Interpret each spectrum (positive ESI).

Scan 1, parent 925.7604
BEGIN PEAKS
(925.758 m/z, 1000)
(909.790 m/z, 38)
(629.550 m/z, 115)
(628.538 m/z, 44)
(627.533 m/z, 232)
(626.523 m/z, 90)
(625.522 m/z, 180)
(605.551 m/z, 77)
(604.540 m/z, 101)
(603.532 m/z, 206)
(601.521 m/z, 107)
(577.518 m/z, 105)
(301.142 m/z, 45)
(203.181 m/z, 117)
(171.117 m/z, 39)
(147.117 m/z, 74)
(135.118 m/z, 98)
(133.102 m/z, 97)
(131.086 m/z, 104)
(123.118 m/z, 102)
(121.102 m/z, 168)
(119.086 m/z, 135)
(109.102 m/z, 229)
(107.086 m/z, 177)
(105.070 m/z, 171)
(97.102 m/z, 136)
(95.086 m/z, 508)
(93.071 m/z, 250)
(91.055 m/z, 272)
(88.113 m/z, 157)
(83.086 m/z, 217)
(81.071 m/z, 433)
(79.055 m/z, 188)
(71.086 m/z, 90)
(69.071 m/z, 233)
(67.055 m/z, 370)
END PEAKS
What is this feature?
Fragments with one fitting formula: 171.117 C13H15+, 147.117 C11H15+, 135.118 C10H15+, 133.102 C10H13+, 131.086 C10H11+, 123.118 C9H15+, 121.102 C9H13+, 119.086 C9H11+, 109.102 C8H13+, 107.086 C8H11+, 105.070 C8H9+, 97.102 C7H13+, 95.086 C7H11+, 93.071 C7H9+, 91.055 C7H7+, 88.113 C5H14N+, 83.086 C6H11+, 81.071 C6H9+, 79.055 C6H7+, 71.086 C5H11+, 69.071 C5H9+, 67.055 C5H7+. No confident formula. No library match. Observed at 13.5 min.

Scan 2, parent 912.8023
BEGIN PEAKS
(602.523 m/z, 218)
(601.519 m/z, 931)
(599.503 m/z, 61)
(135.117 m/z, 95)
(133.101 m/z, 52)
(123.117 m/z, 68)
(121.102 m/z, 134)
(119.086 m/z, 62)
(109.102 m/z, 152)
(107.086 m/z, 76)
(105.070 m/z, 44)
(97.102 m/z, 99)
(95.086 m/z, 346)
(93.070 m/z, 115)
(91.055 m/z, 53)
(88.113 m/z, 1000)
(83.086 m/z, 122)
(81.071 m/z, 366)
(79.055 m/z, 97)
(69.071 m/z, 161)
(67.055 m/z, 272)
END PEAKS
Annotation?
Best ion formula, uncertain: C58H106NO6+. Observed at 12.3 min.
Annotated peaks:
- m/z 601.519 C39H69O4+
- m/z 599.503 C39H67O4+
- m/z 135.117 C10H15+
- m/z 133.101 C10H13+
- m/z 123.117 C9H15+
- m/z 121.102 C9H13+
- m/z 119.086 C9H11+
- m/z 109.102 C8H13+
- m/z 107.086 C8H11+
- m/z 105.070 C8H9+
- m/z 97.102 C7H13+
- m/z 95.086 C7H11+
- m/z 93.070 C7H9+
- m/z 91.055 C7H7+
- m/z 83.086 C6H11+
- m/z 81.071 C6H9+
- m/z 79.055 C6H7+
- m/z 69.071 C5H9+
- m/z 67.055 C5H7+

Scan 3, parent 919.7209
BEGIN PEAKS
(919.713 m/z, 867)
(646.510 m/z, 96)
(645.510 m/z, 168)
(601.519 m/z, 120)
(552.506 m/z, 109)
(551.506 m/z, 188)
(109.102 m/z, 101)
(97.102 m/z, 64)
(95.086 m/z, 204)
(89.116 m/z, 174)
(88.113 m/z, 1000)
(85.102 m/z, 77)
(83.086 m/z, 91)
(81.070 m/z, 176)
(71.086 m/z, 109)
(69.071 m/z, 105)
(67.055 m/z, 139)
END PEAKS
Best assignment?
Best ion formula, uncertain: C57H100KO6+. Class: Glycerolipids. Another ion of the same compound would help confirm this. Observed at 12.8 min.
Annotated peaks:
- m/z 919.713 precursor
- m/z 645.510 C40H69O6+
- m/z 601.519 C39H69O4+
- m/z 551.506 C35H67O4+
- m/z 109.102 C8H13+
- m/z 97.102 C7H13+
- m/z 95.086 C7H11+
- m/z 85.102 C6H13+
- m/z 83.086 C6H11+
- m/z 81.070 C6H9+
- m/z 71.086 C5H11+
- m/z 69.071 C5H9+
- m/z 67.055 C5H7+

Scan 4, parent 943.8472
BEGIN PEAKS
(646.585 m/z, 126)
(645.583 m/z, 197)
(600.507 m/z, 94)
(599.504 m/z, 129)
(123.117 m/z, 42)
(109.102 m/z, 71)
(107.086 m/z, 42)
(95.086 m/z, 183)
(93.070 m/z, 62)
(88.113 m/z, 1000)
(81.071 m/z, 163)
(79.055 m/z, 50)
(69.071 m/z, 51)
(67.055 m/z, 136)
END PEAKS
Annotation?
Best ion formula, uncertain: C59H111N2O6+. Another ion of the same compound would help confirm this. Observed at 13.5 min.
Annotated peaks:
- m/z 123.117 C9H15+
- m/z 109.102 C8H13+
- m/z 107.086 C8H11+
- m/z 95.086 C7H11+
- m/z 93.070 C7H9+
- m/z 88.113 C5H14N+
- m/z 81.071 C6H9+
- m/z 79.055 C6H7+
- m/z 69.071 C5H9+
- m/z 67.055 C5H7+

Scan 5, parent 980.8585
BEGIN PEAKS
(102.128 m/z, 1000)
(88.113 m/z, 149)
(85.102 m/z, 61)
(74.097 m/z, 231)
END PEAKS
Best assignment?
Best ion formula, uncertain: C63H114NO6+. This scan alone may not settle the call. Observed at 12.7 min.
Annotated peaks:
- m/z 85.102 C6H13+

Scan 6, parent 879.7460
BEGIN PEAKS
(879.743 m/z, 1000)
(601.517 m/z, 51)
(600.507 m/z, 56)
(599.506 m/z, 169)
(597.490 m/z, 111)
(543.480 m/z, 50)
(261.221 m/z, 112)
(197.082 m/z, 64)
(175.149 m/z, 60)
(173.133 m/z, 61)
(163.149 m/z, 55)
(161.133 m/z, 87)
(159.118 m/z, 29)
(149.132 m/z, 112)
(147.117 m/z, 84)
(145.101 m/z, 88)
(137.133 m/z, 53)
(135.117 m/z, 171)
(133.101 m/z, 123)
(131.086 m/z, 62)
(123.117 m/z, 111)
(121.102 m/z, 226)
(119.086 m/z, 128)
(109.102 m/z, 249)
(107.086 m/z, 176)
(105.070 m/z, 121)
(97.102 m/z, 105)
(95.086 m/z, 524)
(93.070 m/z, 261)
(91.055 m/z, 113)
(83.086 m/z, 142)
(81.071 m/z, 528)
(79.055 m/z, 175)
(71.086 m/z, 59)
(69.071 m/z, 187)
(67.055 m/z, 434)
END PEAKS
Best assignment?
Best ion formula, uncertain: C57H99O6+. Observed at 12.5 min.
Annotated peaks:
- m/z 879.743 precursor
- m/z 599.506 C39H67O4+
- m/z 597.490 C39H65O4+
- m/z 543.480 C36H63O3+
- m/z 261.221 C18H29O+
- m/z 197.082 C10H13O4+
- m/z 175.149 C13H19+
- m/z 173.133 C13H17+
- m/z 163.149 C12H19+
- m/z 161.133 C12H17+
- m/z 159.118 C12H15+
- m/z 149.132 C11H17+
- m/z 147.117 C11H15+
- m/z 145.101 C11H13+
- m/z 137.133 C10H17+
- m/z 135.117 C10H15+
- m/z 133.101 C10H13+
- m/z 131.086 C10H11+
- m/z 123.117 C9H15+
- m/z 121.102 C9H13+
- m/z 119.086 C9H11+
- m/z 109.102 C8H13+
- m/z 107.086 C8H11+
- m/z 105.070 C8H9+
- m/z 97.102 C7H13+
- m/z 95.086 C7H11+
- m/z 93.070 C7H9+
- m/z 91.055 C7H7+
- m/z 83.086 C6H11+
- m/z 81.071 C6H9+
- m/z 79.055 C6H7+
- m/z 71.086 C5H11+
- m/z 69.071 C5H9+
- m/z 67.055 C5H7+

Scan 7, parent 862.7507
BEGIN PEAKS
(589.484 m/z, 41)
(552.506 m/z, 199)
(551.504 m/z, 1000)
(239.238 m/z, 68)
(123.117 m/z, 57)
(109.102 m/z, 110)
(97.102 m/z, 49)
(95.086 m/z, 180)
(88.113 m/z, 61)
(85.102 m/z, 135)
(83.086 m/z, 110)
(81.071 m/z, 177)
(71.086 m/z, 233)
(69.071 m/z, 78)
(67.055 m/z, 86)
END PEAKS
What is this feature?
Best ion formula, uncertain: C53H100NO7+. Observed at 12.5 min.
Annotated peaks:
- m/z 589.484 C37H65O5+
- m/z 551.504 C35H67O4+
- m/z 239.238 C16H31O+
- m/z 123.117 C9H15+
- m/z 109.102 C8H13+
- m/z 97.102 C7H13+
- m/z 95.086 C7H11+
- m/z 85.102 C6H13+
- m/z 83.086 C6H11+
- m/z 81.071 C6H9+
- m/z 71.086 C5H11+
- m/z 69.071 C5H9+
- m/z 67.055 C5H7+

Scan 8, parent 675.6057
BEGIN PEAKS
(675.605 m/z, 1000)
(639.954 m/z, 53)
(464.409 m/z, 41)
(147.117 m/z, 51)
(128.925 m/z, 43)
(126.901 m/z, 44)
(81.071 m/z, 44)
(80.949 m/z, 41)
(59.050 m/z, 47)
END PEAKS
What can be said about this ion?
Best ion formula, uncertain: C45H80NaO2+. Observed at 13.8 min.

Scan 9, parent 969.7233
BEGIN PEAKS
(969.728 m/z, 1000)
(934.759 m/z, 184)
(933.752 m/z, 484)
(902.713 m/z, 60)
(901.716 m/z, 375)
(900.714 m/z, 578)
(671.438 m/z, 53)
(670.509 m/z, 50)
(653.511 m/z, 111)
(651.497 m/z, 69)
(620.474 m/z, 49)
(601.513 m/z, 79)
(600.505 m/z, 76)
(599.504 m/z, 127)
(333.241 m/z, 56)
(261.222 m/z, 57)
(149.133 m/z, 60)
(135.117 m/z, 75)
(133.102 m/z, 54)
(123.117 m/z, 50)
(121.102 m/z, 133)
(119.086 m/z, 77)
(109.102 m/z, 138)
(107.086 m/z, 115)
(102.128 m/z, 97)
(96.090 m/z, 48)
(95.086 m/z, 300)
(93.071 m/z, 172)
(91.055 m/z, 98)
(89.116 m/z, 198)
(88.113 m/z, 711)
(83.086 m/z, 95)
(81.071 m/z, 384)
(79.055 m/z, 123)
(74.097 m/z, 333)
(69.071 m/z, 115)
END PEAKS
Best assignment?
Losses from the precursor: HCl to 933.752. Fragments with one fitting formula: 149.133 C11H17+, 135.117 C10H15+, 133.102 C10H13+, 123.117 C9H15+, 121.102 C9H13+, 119.086 C9H11+, 109.102 C8H13+, 107.086 C8H11+, 102.128 C6H16N+, 95.086 C7H11+, 93.071 C7H9+, 91.055 C7H7+, 88.113 C5H14N+, 83.086 C6H11+, 81.071 C6H9+, 79.055 C6H7+, 74.097 C4H12N+, 69.071 C5H9+. No confident formula. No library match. Observed at 12.3 min.

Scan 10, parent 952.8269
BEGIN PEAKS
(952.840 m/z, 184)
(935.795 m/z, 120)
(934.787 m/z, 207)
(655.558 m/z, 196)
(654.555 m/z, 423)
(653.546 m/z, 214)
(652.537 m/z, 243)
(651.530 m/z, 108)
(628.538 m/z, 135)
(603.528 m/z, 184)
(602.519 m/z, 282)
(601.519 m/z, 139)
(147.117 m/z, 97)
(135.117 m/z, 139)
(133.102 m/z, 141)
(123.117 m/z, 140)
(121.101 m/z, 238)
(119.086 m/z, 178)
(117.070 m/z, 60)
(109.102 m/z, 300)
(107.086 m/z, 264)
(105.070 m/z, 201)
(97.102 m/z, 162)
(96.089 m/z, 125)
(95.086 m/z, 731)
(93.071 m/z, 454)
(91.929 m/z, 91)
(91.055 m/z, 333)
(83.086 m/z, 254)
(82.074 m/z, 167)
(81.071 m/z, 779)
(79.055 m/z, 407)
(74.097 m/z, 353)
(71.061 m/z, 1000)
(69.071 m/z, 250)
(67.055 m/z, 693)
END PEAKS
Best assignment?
The ion is C61H110NO6+. Class: Glycerolipids. Observed at 12.8 min.
Annotated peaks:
- m/z 952.840 precursor
- m/z 603.528 C38H69NO4+•
- m/z 602.519 C38H68NO4+
- m/z 601.519 C39H69O4+
- m/z 147.117 C11H15+
- m/z 135.117 C10H15+
- m/z 133.102 C10H13+
- m/z 123.117 C9H15+
- m/z 121.101 C9H13+
- m/z 119.086 C9H11+
- m/z 117.070 C9H9+
- m/z 109.102 C8H13+
- m/z 107.086 C8H11+
- m/z 105.070 C8H9+
- m/z 97.102 C7H13+
- m/z 95.086 C7H11+
- m/z 93.071 C7H9+
- m/z 91.055 C7H7+
- m/z 83.086 C6H11+
- m/z 81.071 C6H9+
- m/z 79.055 C6H7+
- m/z 69.071 C5H9+
- m/z 67.055 C5H7+

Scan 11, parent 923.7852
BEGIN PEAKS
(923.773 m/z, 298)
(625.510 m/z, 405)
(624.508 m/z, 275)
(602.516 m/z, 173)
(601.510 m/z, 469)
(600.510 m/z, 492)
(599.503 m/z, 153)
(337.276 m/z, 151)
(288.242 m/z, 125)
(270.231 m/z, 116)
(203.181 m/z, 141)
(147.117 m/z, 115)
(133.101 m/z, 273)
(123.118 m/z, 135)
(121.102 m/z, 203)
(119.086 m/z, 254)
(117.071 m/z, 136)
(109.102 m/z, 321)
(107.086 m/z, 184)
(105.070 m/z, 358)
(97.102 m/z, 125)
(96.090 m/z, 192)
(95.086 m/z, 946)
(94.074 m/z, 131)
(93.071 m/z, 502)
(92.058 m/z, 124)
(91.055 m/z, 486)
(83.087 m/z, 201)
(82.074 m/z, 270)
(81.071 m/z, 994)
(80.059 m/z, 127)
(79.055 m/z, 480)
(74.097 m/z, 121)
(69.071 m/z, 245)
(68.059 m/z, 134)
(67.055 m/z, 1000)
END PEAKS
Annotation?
Best ion formula, uncertain: C59H104NO6+. What was isolated is the M+1 isotope of that ion. Observed at 12.4 min.

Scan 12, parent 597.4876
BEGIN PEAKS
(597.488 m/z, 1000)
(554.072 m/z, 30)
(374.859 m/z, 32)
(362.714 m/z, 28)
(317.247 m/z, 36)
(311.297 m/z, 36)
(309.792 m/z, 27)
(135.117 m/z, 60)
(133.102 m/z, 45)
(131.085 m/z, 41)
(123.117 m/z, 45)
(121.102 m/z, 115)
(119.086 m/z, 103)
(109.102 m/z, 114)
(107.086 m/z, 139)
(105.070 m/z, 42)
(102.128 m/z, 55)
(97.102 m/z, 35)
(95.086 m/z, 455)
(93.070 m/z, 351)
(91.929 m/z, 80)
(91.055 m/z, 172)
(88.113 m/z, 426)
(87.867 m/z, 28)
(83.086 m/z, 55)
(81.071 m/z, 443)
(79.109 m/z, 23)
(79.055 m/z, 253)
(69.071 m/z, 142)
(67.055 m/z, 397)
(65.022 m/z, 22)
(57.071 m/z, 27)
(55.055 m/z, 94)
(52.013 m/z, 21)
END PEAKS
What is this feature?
Best ion formula, uncertain: C39H65O4+. Observed at 12.3 min.
Annotated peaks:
- m/z 597.488 precursor
- m/z 311.297 C20H39O2+
- m/z 135.117 C10H15+
- m/z 133.102 C10H13+
- m/z 131.085 C10H11+
- m/z 123.117 C9H15+
- m/z 121.102 C9H13+
- m/z 119.086 C9H11+
- m/z 109.102 C8H13+
- m/z 107.086 C8H11+
- m/z 105.070 C8H9+
- m/z 97.102 C7H13+
- m/z 95.086 C7H11+
- m/z 93.070 C7H9+
- m/z 91.055 C7H7+
- m/z 83.086 C6H11+
- m/z 81.071 C6H9+
- m/z 79.055 C6H7+
- m/z 69.071 C5H9+
- m/z 67.055 C5H7+
- m/z 57.071 C4H9+
- m/z 55.055 C4H7+

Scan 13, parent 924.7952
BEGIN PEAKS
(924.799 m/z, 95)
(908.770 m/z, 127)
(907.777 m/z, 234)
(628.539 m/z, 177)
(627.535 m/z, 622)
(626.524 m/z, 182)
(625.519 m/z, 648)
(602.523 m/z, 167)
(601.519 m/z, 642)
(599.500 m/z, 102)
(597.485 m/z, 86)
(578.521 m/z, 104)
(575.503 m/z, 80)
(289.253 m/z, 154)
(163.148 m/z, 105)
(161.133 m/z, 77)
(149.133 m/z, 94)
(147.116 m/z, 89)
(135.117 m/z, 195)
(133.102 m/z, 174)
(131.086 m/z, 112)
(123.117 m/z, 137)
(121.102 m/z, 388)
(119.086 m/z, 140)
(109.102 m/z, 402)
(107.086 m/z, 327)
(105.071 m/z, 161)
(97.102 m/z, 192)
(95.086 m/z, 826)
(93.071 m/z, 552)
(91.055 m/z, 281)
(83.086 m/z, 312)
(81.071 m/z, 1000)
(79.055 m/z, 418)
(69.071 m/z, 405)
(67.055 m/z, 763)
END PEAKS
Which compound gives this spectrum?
Best ion formula, uncertain: C59H106NO6+. Observed at 12.8 min.
Annotated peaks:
- m/z 924.799 precursor
- m/z 908.770 C58H102NO6+ (CH4 lost)
- m/z 907.777 C59H103O6+ (NH3 lost)
- m/z 627.535 C41H71O4+
- m/z 625.519 C41H69O4+
- m/z 601.519 C39H69O4+
- m/z 575.503 C37H67O4+
- m/z 289.253 C20H33O+
- m/z 163.148 C12H19+
- m/z 161.133 C12H17+
- m/z 149.133 C11H17+
- m/z 147.116 C11H15+
- m/z 135.117 C10H15+
- m/z 133.102 C10H13+
- m/z 131.086 C10H11+
- m/z 123.117 C9H15+
- m/z 121.102 C9H13+
- m/z 119.086 C9H11+
- m/z 109.102 C8H13+
- m/z 107.086 C8H11+
- m/z 105.071 C8H9+
- m/z 97.102 C7H13+
- m/z 95.086 C7H11+
- m/z 93.071 C7H9+
- m/z 91.055 C7H7+
- m/z 83.086 C6H11+
- m/z 81.071 C6H9+
- m/z 79.055 C6H7+
- m/z 69.071 C5H9+
- m/z 67.055 C5H7+

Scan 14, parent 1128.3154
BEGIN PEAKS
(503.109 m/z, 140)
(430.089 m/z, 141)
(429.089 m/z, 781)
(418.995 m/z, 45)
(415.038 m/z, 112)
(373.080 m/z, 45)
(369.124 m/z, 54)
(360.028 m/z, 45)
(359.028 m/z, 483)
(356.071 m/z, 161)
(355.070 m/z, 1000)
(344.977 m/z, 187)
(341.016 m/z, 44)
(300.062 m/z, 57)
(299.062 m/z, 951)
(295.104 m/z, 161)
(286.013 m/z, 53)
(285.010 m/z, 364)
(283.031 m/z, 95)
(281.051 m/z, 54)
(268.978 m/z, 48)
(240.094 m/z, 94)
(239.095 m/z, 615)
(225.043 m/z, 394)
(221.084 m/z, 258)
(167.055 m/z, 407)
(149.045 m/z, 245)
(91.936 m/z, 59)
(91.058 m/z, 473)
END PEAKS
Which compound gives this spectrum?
Likely siloxane background ion. Observed at 12.1 min.

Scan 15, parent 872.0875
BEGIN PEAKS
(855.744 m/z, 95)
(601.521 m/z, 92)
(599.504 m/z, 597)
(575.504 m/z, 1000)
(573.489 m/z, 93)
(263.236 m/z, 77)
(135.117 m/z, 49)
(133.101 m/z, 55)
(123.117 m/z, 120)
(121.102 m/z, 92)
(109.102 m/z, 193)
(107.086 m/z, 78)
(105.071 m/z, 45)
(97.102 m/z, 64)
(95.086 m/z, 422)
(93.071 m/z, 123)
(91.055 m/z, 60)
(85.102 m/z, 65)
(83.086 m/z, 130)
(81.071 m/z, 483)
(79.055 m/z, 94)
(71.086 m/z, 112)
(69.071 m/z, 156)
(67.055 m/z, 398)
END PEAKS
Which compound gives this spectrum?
Fragments with one fitting formula: 133.101 C10H13+, 123.117 C9H15+, 121.102 C9H13+, 109.102 C8H13+, 107.086 C8H11+, 97.102 C7H13+, 95.086 C7H11+, 93.071 C7H9+, 91.055 C7H7+, 85.102 C6H13+, 83.086 C6H11+, 81.071 C6H9+, 79.055 C6H7+, 71.086 C5H11+, 69.071 C5H9+, 67.055 C5H7+. No confident formula. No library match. Observed at 12.8 min.

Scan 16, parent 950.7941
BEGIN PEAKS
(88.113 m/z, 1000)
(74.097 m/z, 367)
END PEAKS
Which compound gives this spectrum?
Fragments with one fitting formula: 88.113 C5H14N+, 74.097 C4H12N+. No confident formula. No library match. Observed at 12.4 min.

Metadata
Organism or sample type: Homo sapiens
Extract: chloroform/methanol (2:1)
Material: plasma
Project: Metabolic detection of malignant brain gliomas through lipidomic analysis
Keywords: Malignant brain gliomas, Lipidomics
